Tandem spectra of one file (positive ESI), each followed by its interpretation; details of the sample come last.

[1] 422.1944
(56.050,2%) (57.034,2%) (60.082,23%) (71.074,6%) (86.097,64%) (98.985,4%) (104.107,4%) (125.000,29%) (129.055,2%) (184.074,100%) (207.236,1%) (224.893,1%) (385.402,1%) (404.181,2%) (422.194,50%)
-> Candidate ion formulas, none certain: C18H33NO8P+ (score 0.77, explains 90%); C23H29NNaO5+ (score 0.19, explains 90%). The first would be C18H32NO8P as [M+H]+. Assuming C18H33NO8P+: fragment formulas: 184.074 C5H15NO4P+, 125.000 C2H6O4P+, 86.097 C5H12N+. Elutes at 5.0 min.

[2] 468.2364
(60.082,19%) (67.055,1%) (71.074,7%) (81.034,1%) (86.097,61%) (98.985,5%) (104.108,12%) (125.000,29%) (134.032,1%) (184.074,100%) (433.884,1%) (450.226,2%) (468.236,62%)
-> Assigned ions: 184.074 C5H15NO4P+, 125.000 C2H6O4P+, 104.108 C5H14NO+, 98.985 H4O4P+, 86.097 C5H12N+, 60.082 C3H10N+. Tentatively the lipid LPC 12:2;O2 (C20H38NO9P, [M+H]+). Elutes at 5.0 min.

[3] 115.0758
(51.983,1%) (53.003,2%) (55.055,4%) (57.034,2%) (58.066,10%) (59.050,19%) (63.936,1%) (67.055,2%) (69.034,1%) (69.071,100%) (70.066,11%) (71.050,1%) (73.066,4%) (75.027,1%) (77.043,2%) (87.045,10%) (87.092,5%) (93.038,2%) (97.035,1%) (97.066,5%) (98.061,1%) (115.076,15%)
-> Losses from the precursor: C2H4 to 87.045, CH2O2 to 69.071. Small ions: 87.045 C4H7O2+, 70.066 C4H8N+, 69.071 C5H9+, 59.050 C3H7O+, 58.066 C3H8N+. Elutes at 4.7 min.

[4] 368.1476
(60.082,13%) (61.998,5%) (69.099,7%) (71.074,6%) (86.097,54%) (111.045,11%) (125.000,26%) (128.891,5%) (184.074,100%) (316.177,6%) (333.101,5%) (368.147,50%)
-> Candidate ion formulas, none certain: C19H23NNaO5+ (score 0.19, explains 73%). Small ions: 111.045 C6H7O2+, 86.097 C5H12N+, 60.082 C3H10N+. Elutes at 4.2 min.

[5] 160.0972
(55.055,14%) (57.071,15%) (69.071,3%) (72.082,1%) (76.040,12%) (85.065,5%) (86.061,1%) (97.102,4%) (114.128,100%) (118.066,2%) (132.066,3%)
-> Fragments: 76.040 C2H6NO2+, 57.071 C4H9+, 55.055 C4H7+. Ion C7H14NO3+, likely [M+H]+ of C7H13NO3; structure open. Much of the strong signal is not assigned to this ion. Elutes at 4.9 min.

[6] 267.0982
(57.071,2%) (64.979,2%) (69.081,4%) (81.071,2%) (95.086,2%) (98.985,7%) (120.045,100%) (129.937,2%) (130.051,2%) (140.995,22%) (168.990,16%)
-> Likely Aminobenzoyl-glutamate, Nc1ccc(C(=O)NC(CCC(=O)O)C(=O)O)cc1 (C12H14N2O5, [M+H]+). Elutes at 4.3 min.
Ranked candidates for C12H14N2O5 [M+H]+: Aminobenzoyl-glutamate, Nc1ccc(C(=O)NC(CCC(=O)O)C(=O)O)cc1 (0.71); something else (0.29)

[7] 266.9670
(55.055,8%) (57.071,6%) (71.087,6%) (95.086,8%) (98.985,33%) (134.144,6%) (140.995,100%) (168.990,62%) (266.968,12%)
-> Fragment formulas: 168.990 C3H6O6P+, 140.995 C2H6O5P+, 98.985 H4O4P+. [M+H]+ of C3H8O10P2; best candidate, uncertain: 2,3-Bisphosphoglyceric acid, O=C(O)C(COP(=O)(O)O)OP(=O)(O)O. Elutes at 3.5 min.
Ranked candidates for C3H8O10P2 [M+H]+: 2,3-Bisphosphoglyceric acid, O=C(O)C(COP(=O)(O)O)OP(=O)(O)O (0.57); 1,3-Bisphosphoglyceric acid, O=C(OP(=O)(O)O)C(O)COP(=O)(O)O (0.09); (1,2-dihydroxy-3-oxo-3-phosphonooxypropyl)phosphonic acid, O=C(OP(=O)(O)O)C(O)C(O)P(=O)(O)O (0.03); something else (0.31)

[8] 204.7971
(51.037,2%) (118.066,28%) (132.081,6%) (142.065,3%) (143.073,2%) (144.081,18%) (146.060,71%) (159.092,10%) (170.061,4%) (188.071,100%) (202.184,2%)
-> Not annotated. Elutes at 4.6 min.

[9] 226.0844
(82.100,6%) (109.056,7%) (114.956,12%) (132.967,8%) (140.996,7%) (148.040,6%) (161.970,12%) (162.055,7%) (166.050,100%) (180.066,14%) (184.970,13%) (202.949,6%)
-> Ion formula C9H17KNO3+; adduct and structure open. Another ion of the same compound would help confirm this. Much of the strong signal is not assigned to this ion. Elutes at 5.1 min.

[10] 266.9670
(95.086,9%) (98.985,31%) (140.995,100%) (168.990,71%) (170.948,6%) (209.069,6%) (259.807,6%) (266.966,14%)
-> Assigned ions: 168.990 C3H6O6P+, 140.995 C2H6O5P+, 98.985 H4O4P+. Tentatively 2,3-Bisphosphoglyceric acid, O=C(O)C(COP(=O)(O)O)OP(=O)(O)O or a related isomer (C3H8O10P2, [M+H]+). Elutes at 4.0 min.
Ranked candidates for C3H8O10P2 [M+H]+: 2,3-Bisphosphoglyceric acid, O=C(O)C(COP(=O)(O)O)OP(=O)(O)O (0.38); 1,3-Bisphosphoglyceric acid, O=C(OP(=O)(O)O)C(O)COP(=O)(O)O (0.09); (1,2-dihydroxy-3-oxo-3-phosphonooxypropyl)phosphonic acid, O=C(OP(=O)(O)O)C(O)C(O)P(=O)(O)O (0.03); something else (0.50)

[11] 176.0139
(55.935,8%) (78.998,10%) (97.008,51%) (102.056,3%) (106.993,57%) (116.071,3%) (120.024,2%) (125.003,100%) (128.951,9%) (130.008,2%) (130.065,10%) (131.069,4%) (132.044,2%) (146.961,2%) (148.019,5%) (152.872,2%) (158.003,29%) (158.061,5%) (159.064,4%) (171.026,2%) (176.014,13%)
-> Losses from the precursor: H2O to 158.003. Elutes at 4.4 min.

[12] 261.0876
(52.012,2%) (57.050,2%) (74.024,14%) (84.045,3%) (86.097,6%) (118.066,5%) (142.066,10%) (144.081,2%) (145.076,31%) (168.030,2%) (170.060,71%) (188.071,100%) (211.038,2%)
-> Peaks explained: 188.071 C11H10NO2+, 170.060 C11H8NO+. Likely O=C(O)C1Cc2c([nH]c3ccccc23)C(C(=O)O)N1 (C13H12N2O4, [M+H]+). Elutes at 5.0 min.
Ranked candidates for C13H12N2O4 [M+H]+: O=C(O)C1Cc2c([nH]c3ccccc23)C(C(=O)O)N1 (0.73); something else (0.27)

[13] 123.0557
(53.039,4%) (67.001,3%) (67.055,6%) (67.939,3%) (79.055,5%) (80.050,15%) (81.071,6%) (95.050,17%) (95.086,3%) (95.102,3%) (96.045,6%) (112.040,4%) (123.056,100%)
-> Main product ions: 96.045 C5H6NO+, 80.050 C5H6N+. Ion formula C6H7N2O+; adduct and structure open. Elutes at 3.8 min.

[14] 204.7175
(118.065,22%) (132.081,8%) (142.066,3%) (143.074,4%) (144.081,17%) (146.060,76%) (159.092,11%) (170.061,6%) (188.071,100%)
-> Unknown. Elutes at 4.6 min.

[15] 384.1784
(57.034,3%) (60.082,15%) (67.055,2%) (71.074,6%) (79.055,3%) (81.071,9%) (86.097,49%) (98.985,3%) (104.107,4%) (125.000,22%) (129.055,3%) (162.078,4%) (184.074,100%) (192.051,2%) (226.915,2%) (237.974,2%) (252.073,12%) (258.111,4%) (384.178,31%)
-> Fragment formulas: 184.074 C5H15NO4P+, 86.097 C5H12N+. Tentatively the lipid LPC 7:1;O (C15H30NO8P, [M+H]+). Elutes at 4.5 min.

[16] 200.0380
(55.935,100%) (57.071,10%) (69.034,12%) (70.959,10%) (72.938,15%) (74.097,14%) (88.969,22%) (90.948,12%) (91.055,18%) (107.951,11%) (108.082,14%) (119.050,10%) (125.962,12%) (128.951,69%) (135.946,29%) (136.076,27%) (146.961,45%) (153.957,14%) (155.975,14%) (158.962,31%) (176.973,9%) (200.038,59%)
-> Small ions: 108.082 C7H10N+, 91.055 C7H7+, 69.034 C4H5O+, 57.071 C4H9+. Elutes at 2.8 min.

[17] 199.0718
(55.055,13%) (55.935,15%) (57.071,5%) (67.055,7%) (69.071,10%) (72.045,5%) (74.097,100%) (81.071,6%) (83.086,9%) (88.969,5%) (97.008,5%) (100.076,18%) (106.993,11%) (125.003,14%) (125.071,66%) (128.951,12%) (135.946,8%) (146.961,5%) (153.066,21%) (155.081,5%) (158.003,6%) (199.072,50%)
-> Losses from the precursor: CH2O2 to 153.066, C2H2O3 to 125.071. Small ions: 100.076 C5H10NO+, 81.071 C6H9+, 69.071 C5H9+, 67.055 C5H7+, 55.055 C4H7+. Elutes at 2.6 min.

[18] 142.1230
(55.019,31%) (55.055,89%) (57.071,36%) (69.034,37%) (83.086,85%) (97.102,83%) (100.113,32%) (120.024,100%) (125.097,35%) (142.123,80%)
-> Assigned ions: 125.097 C8H13O+, 97.102 C7H13+, 83.086 C6H11+, 69.034 C4H5O+, 57.071 C4H9+, 55.055 C4H7+. Ion formula C8H16NO+; adduct and structure open. Possibly formed in the source. Elutes at 5.1 min.

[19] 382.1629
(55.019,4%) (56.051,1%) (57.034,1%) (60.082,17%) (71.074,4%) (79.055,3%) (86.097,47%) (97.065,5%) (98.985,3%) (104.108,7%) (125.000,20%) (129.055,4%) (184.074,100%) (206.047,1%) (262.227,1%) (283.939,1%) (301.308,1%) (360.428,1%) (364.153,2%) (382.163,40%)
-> Main product ions: 184.074 C5H15NO4P+, 125.000 C2H6O4P+, 86.097 C5H12N+. Best ion formula, uncertain: C15H29NO8P+. Elutes at 4.5 min.

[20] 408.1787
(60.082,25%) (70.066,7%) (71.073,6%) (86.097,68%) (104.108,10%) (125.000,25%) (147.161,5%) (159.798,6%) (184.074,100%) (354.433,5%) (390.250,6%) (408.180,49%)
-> Main product ions: 184.074 C5H15NO4P+, 125.000 C2H6O4P+, 86.097 C5H12N+, 60.082 C3H10N+. Best ion formula, uncertain: C17H31NO8P+. Elutes at 4.8 min.

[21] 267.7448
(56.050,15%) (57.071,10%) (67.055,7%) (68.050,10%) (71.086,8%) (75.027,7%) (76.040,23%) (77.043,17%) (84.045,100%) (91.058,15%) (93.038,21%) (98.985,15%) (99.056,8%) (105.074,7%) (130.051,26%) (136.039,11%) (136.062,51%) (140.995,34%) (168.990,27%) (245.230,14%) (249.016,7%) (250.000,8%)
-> Small ions: 67.055 C5H7+, 57.071 C4H9+, 56.050 C3H6N+. Elutes at 4.2 min.

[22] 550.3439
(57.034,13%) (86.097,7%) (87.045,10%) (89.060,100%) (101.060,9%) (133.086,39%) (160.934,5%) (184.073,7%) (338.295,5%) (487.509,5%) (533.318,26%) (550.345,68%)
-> Main product ions: 533.318 C23H49O13+, 133.086 C6H13O3+, 89.060 C4H9O2+. Best ion formula, uncertain: C23H52NO13+. Elutes at 4.9 min.
Ranked candidates for C23H48O13 [M+NH4]+: OCCOCCOCCOCCOCCOCC(O)COCCOCCOCCOCCOCCO (in silico) (0.05); OCCOCCOCCOCCOCCOCCOCCOCCOCCOCCOCC(O)CO (in silico) (0.04); OCCOCCOCCOCCOCCOCCOCC(O)COCCOCCOCCOCCO (in silico) (0.03); something else (0.88)

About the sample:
Organism: Mus musculus
Instrument: Q Exactive
Preparation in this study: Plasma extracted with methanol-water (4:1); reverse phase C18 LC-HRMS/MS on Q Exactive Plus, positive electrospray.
Sample: treatment: prebiotic; extract: methanol-water (4:1); material: blood plasma; method: C18 positive, Q Exactive Plus; strain: C57Bl/6j; health: healthy
Study: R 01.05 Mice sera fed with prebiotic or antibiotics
